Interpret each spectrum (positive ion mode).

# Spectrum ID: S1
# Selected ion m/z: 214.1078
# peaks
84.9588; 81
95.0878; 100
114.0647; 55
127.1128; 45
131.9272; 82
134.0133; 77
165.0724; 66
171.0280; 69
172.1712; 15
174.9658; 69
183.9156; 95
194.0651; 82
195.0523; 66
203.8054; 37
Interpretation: Ion formula probably C10H16NO4+. This spectrum alone may not be enough to confirm it. Much of the strong signal is not assigned to this ion. Observed at 3.5 min.

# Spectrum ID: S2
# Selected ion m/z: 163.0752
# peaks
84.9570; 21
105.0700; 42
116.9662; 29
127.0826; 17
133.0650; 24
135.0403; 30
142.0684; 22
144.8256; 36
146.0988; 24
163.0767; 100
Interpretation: Likely formula C10H10O2 ([M+H]+, ion C10H11O2+). Observed at 3.5 min.

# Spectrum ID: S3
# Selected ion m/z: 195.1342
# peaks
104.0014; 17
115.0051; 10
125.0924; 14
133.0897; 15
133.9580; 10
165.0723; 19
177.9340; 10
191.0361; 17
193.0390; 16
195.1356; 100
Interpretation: Ion formula C10H20NaO2+; adduct and structure open. This ion alone may not settle the call. Observed at 3.6 min.

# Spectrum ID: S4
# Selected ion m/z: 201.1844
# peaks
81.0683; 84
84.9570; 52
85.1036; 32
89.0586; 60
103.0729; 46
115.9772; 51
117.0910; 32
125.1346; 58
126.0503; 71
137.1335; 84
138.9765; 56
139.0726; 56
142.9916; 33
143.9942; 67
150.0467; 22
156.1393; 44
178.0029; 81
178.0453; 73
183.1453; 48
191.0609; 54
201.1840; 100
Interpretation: Ion formula probably C12H25O2+. Much of the strong signal is not assigned to this ion. Observed at 3.6 min.

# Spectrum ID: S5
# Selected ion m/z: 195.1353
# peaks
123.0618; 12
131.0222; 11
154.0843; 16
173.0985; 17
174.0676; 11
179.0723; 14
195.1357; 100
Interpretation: Ion formula C10H20NaO2+; adduct and structure open. This ion alone may not settle the call. Observed at 3.6 min.

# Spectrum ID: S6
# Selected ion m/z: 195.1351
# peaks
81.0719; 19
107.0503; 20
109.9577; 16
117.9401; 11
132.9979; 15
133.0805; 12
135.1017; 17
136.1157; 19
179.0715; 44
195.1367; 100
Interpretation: Ion formula C10H20NaO2+; adduct and structure open. This ion alone may not settle the call. Observed at 3.6 min.

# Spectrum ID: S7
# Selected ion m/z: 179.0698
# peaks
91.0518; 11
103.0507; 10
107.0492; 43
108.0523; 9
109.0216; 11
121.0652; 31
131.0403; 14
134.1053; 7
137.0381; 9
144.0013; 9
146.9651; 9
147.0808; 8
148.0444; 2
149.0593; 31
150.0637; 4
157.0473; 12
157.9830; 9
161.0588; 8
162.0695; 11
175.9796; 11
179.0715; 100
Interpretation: Ion formula probably C10H11O3+. Observed at 3.6 min.

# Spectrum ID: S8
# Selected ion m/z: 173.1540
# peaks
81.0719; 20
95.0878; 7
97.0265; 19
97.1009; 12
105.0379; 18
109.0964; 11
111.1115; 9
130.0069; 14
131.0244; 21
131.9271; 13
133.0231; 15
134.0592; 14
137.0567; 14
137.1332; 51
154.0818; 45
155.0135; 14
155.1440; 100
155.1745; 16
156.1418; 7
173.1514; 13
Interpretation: Likely formula C10H20O2 ([M+H]+, ion C10H21O2+). Much of the strong signal is not assigned to this ion. Observed at 3.6 min.

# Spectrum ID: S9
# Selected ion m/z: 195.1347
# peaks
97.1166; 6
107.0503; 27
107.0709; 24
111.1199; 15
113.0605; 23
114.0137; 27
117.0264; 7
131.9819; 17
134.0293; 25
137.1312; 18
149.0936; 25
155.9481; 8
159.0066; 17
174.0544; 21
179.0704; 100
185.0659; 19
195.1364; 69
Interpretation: Ion formula probably C10H20NaO2+. This ion alone may not settle the call. Much of the strong signal is not assigned to this ion. Observed at 3.6 min.

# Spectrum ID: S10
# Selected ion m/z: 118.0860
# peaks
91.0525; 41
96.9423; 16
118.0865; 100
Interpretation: Ion formula probably C5H12NO2+. A better scan would help confirm this. Observed at 3.6 min.

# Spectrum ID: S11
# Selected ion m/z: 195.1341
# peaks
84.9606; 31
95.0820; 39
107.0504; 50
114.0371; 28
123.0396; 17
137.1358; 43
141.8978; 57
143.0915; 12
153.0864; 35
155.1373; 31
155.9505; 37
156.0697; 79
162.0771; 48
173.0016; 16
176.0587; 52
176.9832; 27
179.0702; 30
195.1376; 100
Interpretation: Mass differences fit C3H6 to 153.0864. No formula scored well. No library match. Observed at 3.6 min.

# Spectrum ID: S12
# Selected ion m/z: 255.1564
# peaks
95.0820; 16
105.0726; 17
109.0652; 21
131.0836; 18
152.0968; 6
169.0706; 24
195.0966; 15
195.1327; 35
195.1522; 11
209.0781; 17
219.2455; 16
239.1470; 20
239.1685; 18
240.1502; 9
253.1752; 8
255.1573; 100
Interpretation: Ion formula probably C12H24NaO4+. This ion alone may not settle the call. Observed at 3.7 min.

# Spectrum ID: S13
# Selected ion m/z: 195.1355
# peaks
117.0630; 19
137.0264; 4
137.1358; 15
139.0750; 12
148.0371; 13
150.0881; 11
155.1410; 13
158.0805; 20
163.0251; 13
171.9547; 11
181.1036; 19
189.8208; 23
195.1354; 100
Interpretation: Ion formula probably C10H20NaO2+. This ion alone may not settle the call. Much of the strong signal is not assigned to this ion. Observed at 3.7 min.

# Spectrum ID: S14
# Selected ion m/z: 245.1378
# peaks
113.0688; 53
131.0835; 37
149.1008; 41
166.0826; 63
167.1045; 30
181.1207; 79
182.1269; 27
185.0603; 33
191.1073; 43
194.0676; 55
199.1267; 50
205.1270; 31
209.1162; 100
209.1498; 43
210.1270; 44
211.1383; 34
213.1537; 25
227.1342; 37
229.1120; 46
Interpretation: Ion formula C12H21O5+; adduct and structure open. A better scan would help confirm this. Much of the strong signal is not assigned to this ion. Observed at 3.7 min.

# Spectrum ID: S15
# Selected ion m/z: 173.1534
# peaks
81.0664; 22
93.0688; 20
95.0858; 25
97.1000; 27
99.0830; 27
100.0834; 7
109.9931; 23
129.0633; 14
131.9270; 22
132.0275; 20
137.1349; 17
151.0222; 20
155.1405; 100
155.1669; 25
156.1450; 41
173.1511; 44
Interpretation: Likely formula C10H20O2 ([M+H]+, ion C10H21O2+). Observed at 3.7 min.

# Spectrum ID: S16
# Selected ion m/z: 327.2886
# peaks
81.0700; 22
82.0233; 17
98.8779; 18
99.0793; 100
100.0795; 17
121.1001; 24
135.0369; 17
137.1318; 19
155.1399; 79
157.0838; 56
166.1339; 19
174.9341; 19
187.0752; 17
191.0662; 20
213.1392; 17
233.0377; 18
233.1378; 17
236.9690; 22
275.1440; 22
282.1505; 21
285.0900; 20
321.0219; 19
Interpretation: Ion formula probably C20H39O3+. Much of the strong signal is not assigned to this ion. Observed at 3.8 min.

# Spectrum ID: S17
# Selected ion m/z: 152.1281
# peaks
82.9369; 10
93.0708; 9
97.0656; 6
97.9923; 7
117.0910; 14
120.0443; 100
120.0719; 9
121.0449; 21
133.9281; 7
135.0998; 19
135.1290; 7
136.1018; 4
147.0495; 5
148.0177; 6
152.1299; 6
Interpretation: Ion formula probably C6H18NO3+. A better scan would help confirm this. Much of the strong signal is not assigned to this ion. Observed at 3.8 min.

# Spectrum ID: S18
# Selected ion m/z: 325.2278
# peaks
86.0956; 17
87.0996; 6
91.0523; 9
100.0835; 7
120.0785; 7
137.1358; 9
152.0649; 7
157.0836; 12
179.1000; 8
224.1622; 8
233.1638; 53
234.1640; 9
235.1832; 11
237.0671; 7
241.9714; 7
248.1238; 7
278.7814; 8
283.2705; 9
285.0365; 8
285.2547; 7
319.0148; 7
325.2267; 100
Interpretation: Ion formula C21H29N2O+; adduct and structure open. Observed at 3.8 min.

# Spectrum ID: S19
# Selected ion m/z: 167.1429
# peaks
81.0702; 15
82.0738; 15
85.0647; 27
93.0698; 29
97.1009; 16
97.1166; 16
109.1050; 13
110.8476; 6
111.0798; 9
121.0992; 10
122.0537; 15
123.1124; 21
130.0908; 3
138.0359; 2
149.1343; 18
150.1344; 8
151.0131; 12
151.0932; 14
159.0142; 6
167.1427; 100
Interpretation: Ion formula C11H19O+; adduct and structure open. Observed at 3.9 min.

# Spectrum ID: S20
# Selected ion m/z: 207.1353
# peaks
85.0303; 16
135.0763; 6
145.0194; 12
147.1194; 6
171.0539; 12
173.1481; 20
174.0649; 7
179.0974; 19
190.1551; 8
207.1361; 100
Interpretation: Ion formula probably C11H20NaO2+. This ion alone may not settle the call. Observed at 3.9 min.

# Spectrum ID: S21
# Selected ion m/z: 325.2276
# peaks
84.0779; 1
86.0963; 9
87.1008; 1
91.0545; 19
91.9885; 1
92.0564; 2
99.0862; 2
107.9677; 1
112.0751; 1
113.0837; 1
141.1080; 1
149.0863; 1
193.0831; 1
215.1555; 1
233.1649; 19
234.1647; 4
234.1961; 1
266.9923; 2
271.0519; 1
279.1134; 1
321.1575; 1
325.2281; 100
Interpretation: Ion formula C21H29N2O+; adduct and structure open. A better scan would help confirm this. Observed at 3.9 min.
Peak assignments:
  86.0963 = C5H12N+
  91.0545 = C7H7+
  112.0751 = C6H10NO+
  215.1555 = C14H19N2+
  233.1649 = C14H21N2O+
  325.2281 = C21H29N2O+ precursor

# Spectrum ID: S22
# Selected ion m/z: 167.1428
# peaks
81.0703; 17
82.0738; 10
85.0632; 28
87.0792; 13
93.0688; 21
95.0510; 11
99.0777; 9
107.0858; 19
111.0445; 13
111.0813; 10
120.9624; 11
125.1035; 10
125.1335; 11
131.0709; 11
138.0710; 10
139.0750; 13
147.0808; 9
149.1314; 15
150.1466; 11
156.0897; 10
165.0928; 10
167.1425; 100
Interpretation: Likely formula C11H18O ([M+H]+, ion C11H19O+). Observed at 3.9 min.

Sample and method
Organism listed for the study: Homo sapiens
Mass spectrometer: maXis
Study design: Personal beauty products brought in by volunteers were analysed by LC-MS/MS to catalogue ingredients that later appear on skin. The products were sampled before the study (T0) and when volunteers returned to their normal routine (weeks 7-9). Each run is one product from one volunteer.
Method: UPLC-Q-TOF maXis positive mode
Material: personal beauty product
Project: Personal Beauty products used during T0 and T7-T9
